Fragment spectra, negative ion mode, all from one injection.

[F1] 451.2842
LARGE, > 30 %: m/z 283.2649 [C18H35O2-]
MEDIUM, 5–30 %: m/z 167.0125 / 284.1741
SMALL, ≤ 5 %: m/z 196.7434
Result: Tentatively CCCCCCCCCCCCCCCCCC(=O)OCC(O)COP(=O)(O)OC or a related isomer (C22H45O7P, [M-H]-). Likely class: Glycerophospholipids. It comes off at 519 s. CE 30.
Possible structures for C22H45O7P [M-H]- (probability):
  CCCCCCCCCCCCCCCCCC(=O)OCC(O)COP(=O)(O)OC (0.69)
  (2-methoxy-3-phosphonooxypropyl) octadecanoate, CCCCCCCCCCCCCCCCCC(=O)OCC(COP(=O)(O)O)OC (0.03)
  other (0.28)

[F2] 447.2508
LARGE, > 30 %: m/z 279.2327 [C18H31O2-]
MEDIUM, 5–30 %: m/z 289.5396
Result: Likely formula C22H41O7P ([M-H]-, ion C22H40O7P-). This scan alone may not settle the call. It comes off at 520 s. CE 30.
Possible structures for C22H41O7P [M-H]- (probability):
  CCCCCC=CCC=CCCCCCCCC(=O)OCC(O)COP(=O)(O)OC (0.40)
  other (0.60)

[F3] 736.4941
LARGE, > 30 %: m/z 277.2177 [C18H29O2-] / 279.2332 [C18H31O2-] / 736.4945 [precursor]
Result: Likely formula C41H72NO8P ([M-H]-, ion C41H71NO8P-). Likely class: Glycerophospholipids. It comes off at 521 s. CE 30.

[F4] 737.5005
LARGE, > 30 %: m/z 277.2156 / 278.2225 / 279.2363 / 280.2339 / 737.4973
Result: Tentative composition C41H71NO8P-. What was isolated is the M+1 isotope of that ion. It comes off at 522 s. CE 30.

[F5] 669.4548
LARGE, > 30 %: m/z 255.2339 [C16H31O2-]
MEDIUM, 5–30 %: m/z 277.2178 [C18H29O2-] / 669.4567 [precursor]
Result: Likely formula C37H67O8P ([M-H]-, ion C37H66O8P-). Likely class: Glycerophospholipids. This scan alone may not settle the call. It comes off at 522 s. CE 30.

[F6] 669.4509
LARGE, > 30 %: m/z 152.9959 [C3H6O5P-] / 255.2340 / 277.2167 [C18H29O2-]
MEDIUM, 5–30 %: m/z 116.7406
Result: Composition C37H66O8P-; not identified further. Likely class: Glycerophospholipids. It comes off at 523 s. CE 30.

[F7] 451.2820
LARGE, > 30 %: m/z 283.2650 [C18H35O2-]
MEDIUM, 5–30 %: m/z 167.0115 [C4H8O5P-] / 284.5689
Result: Likely formula C22H45O7P ([M-H]-, ion C22H44O7P-). Likely class: Glycerophospholipids. It comes off at 524 s. CE 30.
Possible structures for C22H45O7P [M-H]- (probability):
  CCCCCCCCCCCCCCCCCC(=O)OCC(O)COP(=O)(O)OC (0.30)
  CCCCCCCCCCCCCCCCCC(=O)OC(CO)COP(=O)(O)OC (in silico) (0.03)
  other (0.67)

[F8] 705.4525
LARGE, > 30 %: m/z 277.2172 [C18H29O2-]
MEDIUM, 5–30 %: m/z 483.7522 / 705.4481 [precursor]
Result: A weak lead: PA 35:3, C38H69O8P, [M+Na-2H]-. Another ion of the same compound would help confirm this. It comes off at 525 s. CE 30.

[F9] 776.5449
LARGE, > 30 %: m/z 740.5690 [C42H78NO9- (loss of HCl)]
MEDIUM, 5–30 %: m/z 560.5017 / 776.5499 [precursor]
Result: A weak lead: HexCer 36:2;O3, C42H79NO9, [M+Cl]-. It comes off at 526 s. CE 30.

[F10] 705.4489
LARGE, > 30 %: m/z 277.2176 [C18H29O2-]
MEDIUM, 5–30 %: m/z 705.4481 [precursor]
SMALL, ≤ 5 %: m/z 316.2931
Result: Likely the lipid PA 35:3 (C38H69O8P, [M+Na-2H]-). Another ion of the same compound would help confirm this. It comes off at 526 s. CE 30.

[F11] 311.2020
LARGE, > 30 %: m/z 149.0968 [C10H13O-]
MEDIUM, 5–30 %: m/z 183.0118
Result: Likely formula C21H28O2 ([M-H]-, ion C21H27O2-). Likely class: Benzene and substituted derivatives. It comes off at 528 s. CE 30.
Possible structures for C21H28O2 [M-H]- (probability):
  2-[(3,5-diethyl-2-hydroxyphenyl)methyl]-4,6-diethylphenol, CCc1cc(CC)c(O)c(Cc2cc(CC)cc(CC)c2O)c1 (0.10)
  Cc1cc(Cc2cc(C)c(C(C)C)cc2O)c(O)cc1C(C)C (0.07)
  2-tert-butyl-6-[(3-tert-butyl-2-hydroxyphenyl)methyl]phenol, CC(C)(C)c1cccc(Cc2cccc(C(C)(C)C)c2O)c1O (0.06)
  4-tert-butyl-2-[(5-tert-butyl-2-hydroxyphenyl)methyl]phenol, CC(C)(C)c1ccc(O)c(Cc2cc(C(C)(C)C)ccc2O)c1 (0.06)
  other (0.71)

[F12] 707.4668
LARGE, > 30 %: m/z 277.2174 [C18H29O2-] / 279.2297
MEDIUM, 5–30 %: m/z 134.5685 / 377.8256
Result: Likely formula C40H69O8P ([M-H]-, ion C40H68O8P-). Likely class: Glycerophospholipids. This scan alone may not settle the call. It comes off at 531 s. CE 30.
Possible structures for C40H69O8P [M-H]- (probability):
  CCCCCC=CCC=CCC=CCCCCC(=O)OCC(COP(=O)(O)OC)OC(=O)CCCCCCCC=CCC=CCCCCC (in silico) (0.14)
  other (0.86)

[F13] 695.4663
LARGE, > 30 %: m/z 279.2323 [C18H31O2-]
MEDIUM, 5–30 %: m/z 433.2372 [C21H38O7P-]
Result: Likely formula C39H69O8P ([M-H]-, ion C39H68O8P-). Likely class: Glycerophospholipids. This scan alone may not settle the call. It comes off at 533 s. CE 30.

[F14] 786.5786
LARGE, > 30 %: m/z 560.5067 [C36H66NO3-] / 740.5697 [C42H78NO9- (loss of CH2O2)]
Result: Composition C43H80NO11-; not identified further. Likely class: Sphingolipids. It comes off at 534 s. CE 30.

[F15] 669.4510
LARGE, > 30 %: m/z 255.2331 [C16H31O2-] / 277.2177 [C18H29O2-] / 391.2256 [C19H36O6P-]
Result: Composition C37H66O8P-; not identified further. Likely class: Glycerophospholipids. It comes off at 537 s. CE 30.

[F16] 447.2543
LARGE, > 30 %: m/z 279.2326 [C18H31O2-]
MEDIUM, 5–30 %: m/z 388.5617
Result: Tentative composition C22H40O7P-. This scan alone may not settle the call. It comes off at 537 s. CE 30.
Possible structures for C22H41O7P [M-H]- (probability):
  CCCCCC=CCC=CCCCCCCCC(=O)OCC(O)COP(=O)(O)OC (0.30)
  other (0.70)

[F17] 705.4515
LARGE, > 30 %: m/z 277.2168 [C18H29O2-]
MEDIUM, 5–30 %: m/z 562.8605
Result: Tentatively CCC=CCC=CCC=CCCCCCCCC(=O)OCC(COP(=O)(O)OC)OC(=O)CCCCCCCC=CCC=CCC=CCC or a related isomer (C40H67O8P, [M-H]-). This scan alone may not settle the call. It comes off at 537 s. CE 30.
Possible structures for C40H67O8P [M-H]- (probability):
  CCC=CCC=CCC=CCCCCCCCC(=O)OCC(COP(=O)(O)OC)OC(=O)CCCCCCCC=CCC=CCC=CCC (0.18)
  other (0.82)

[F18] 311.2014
LARGE, > 30 %: m/z 149.0969 [C10H13O-]
MEDIUM, 5–30 %: m/z 150.0007 / 183.0130 / 311.2028 [precursor]
Result: Likely formula C21H28O2 ([M-H]-, ion C21H27O2-). Likely class: Benzene and substituted derivatives. It comes off at 538 s. CE 30.

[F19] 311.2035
LARGE, > 30 %: m/z 149.0972 [C10H13O-]
MEDIUM, 5–30 %: m/z 149.0494 / 183.0111
Result: Likely formula C21H28O2 ([M-H]-, ion C21H27O2-). This scan alone may not settle the call. It comes off at 539 s. CE 30.

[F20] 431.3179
LARGE, > 30 %: m/z 117.0345 [C8H5O-] / 161.0248 [C9H5O3-] / 431.3166 [precursor]
MEDIUM, 5–30 %: m/z 117.3766
Result: Likely formula C27H44O4 ([M-H]-, ion C27H43O4-). It comes off at 539 s. CE 30.

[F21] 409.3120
LARGE, > 30 %: m/z 409.3117 [precursor]
MEDIUM, 5–30 %: m/z 335.2390 [C24H31O- (loss of C4H10O)]
SMALL, ≤ 5 %: m/z 353.2508
Result: Likely formula C28H42O2 ([M-H]-, ion C28H41O2-). It comes off at 540 s. CE 30.

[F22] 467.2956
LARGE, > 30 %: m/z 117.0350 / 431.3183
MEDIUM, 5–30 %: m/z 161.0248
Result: Tentative composition C27H44ClO4-. Another ion of the same compound would help confirm this. It comes off at 542 s. CE 30.

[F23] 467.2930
LARGE, > 30 %: m/z 117.0337 [C8H5O-] / 431.3168 [C27H43O4- (loss of HCl)]
MEDIUM, 5–30 %: m/z 275.0084
Result: Likely formula C27H44O4 ([M+Cl]-, ion C27H44ClO4-). Another ion of the same compound would help confirm this. It comes off at 542 s. CE 30.

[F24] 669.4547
LARGE, > 30 %: m/z 152.9955 [C3H6O5P-] / 255.2328 [C16H31O2-]
MEDIUM, 5–30 %: m/z 162.8369
Result: Likely formula C37H67O8P ([M-H]-, ion C37H66O8P-). Likely class: Glycerophospholipids. This scan alone may not settle the call. It comes off at 547 s. CE 30.

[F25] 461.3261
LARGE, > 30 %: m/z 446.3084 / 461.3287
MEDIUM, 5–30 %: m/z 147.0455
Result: Tentative composition C28H45O5-. This scan alone may not settle the call. Much of the strong signal is not assigned to this ion. It comes off at 547 s. CE 30.

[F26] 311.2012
LARGE, > 30 %: m/z 149.0968 [C10H13O-]
MEDIUM, 5–30 %: m/z 183.0116
Result: Likely formula C21H28O2 ([M-H]-, ion C21H27O2-). Likely class: Benzene and substituted derivatives. It comes off at 549 s. CE 30.
Possible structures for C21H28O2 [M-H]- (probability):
  2-[(3,5-diethyl-2-hydroxyphenyl)methyl]-4,6-diethylphenol, CCc1cc(CC)c(O)c(Cc2cc(CC)cc(CC)c2O)c1 (0.10)
  Cc1cc(Cc2cc(C)c(C(C)C)cc2O)c(O)cc1C(C)C (0.07)
  2-tert-butyl-6-[(3-tert-butyl-2-hydroxyphenyl)methyl]phenol, CC(C)(C)c1cccc(Cc2cccc(C(C)(C)C)c2O)c1O (0.06)
  4-tert-butyl-2-[(5-tert-butyl-2-hydroxyphenyl)methyl]phenol, CC(C)(C)c1ccc(O)c(Cc2cc(C(C)(C)C)ccc2O)c1 (0.06)
  other (0.71)

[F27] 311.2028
LARGE, > 30 %: m/z 149.0972 [C10H13O-]
MEDIUM, 5–30 %: m/z 183.0133
SMALL, ≤ 5 %: m/z 154.8991
Result: Likely formula C21H28O2 ([M-H]-, ion C21H27O2-). It comes off at 553 s. CE 30.

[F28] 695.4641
LARGE, > 30 %: m/z 152.9946 [C3H6O5P-] / 279.2337 [C18H31O2-] / 433.2355 [C21H38O7P-]
Result: Likely formula C39H69O8P ([M-H]-, ion C39H68O8P-). Likely class: Glycerophospholipids. This scan alone may not settle the call. It comes off at 554 s. CE 30.

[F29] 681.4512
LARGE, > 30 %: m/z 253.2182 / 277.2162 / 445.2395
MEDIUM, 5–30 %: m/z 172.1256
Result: Tentative composition C36H67NaO8P-. Another ion of the same compound would help confirm this. It comes off at 555 s. CE 30.

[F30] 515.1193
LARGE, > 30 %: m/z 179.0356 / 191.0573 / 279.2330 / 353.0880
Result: Composition C25H23O12-; not identified further. This scan alone may not settle the call. It comes off at 557 s. CE 30.

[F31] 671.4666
LARGE, > 30 %: m/z 255.2321 [C16H31O2-] / 279.2361
Result: Composition C37H68O8P-; not identified further. Likely class: Glycerophospholipids. It comes off at 558 s. CE 30.

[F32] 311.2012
LARGE, > 30 %: m/z 149.0972 [C10H13O-]
MEDIUM, 5–30 %: m/z 129.0075 / 183.0112
Result: Tentative composition C21H27O2-. It comes off at 559 s. CE 30.

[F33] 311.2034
LARGE, > 30 %: m/z 149.0966 [C10H13O-]
MEDIUM, 5–30 %: m/z 183.0118
Result: Likely formula C21H28O2 ([M-H]-, ion C21H27O2-). Likely class: Benzene and substituted derivatives. It comes off at 564 s. CE 30.
Possible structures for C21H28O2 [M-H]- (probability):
  2-[(3,5-diethyl-2-hydroxyphenyl)methyl]-4,6-diethylphenol, CCc1cc(CC)c(O)c(Cc2cc(CC)cc(CC)c2O)c1 (0.10)
  Cc1cc(Cc2cc(C)c(C(C)C)cc2O)c(O)cc1C(C)C (0.07)
  2-tert-butyl-6-[(3-tert-butyl-2-hydroxyphenyl)methyl]phenol, CC(C)(C)c1cccc(Cc2cccc(C(C)(C)C)c2O)c1O (0.06)
  4-tert-butyl-2-[(5-tert-butyl-2-hydroxyphenyl)methyl]phenol, CC(C)(C)c1ccc(O)c(Cc2cc(C(C)(C)C)ccc2O)c1 (0.06)
  other (0.71)

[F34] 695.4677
LARGE, > 30 %: m/z 279.2333 [C18H31O2-]
MEDIUM, 5–30 %: m/z 152.9949 [C3H6O5P-]
Result: Likely formula C39H69O8P ([M-H]-, ion C39H68O8P-). Likely class: Glycerophospholipids. It comes off at 564 s. CE 30.

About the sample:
Sample origin: Ipomoea batatas
Acquired on: Shimadzu LCMS-9030
Run details: strain: Atacama; method: reversed-phase C18, negative mode, Shimadzu LCMS-9030 qTOF; material: leaves; extract: 80% methanol; sample source: leaves Biological Replication; chromatography: Reversed phase; Shim pack Velox C18 (100 x 2.1 mm, 2.7 um)
Dataset: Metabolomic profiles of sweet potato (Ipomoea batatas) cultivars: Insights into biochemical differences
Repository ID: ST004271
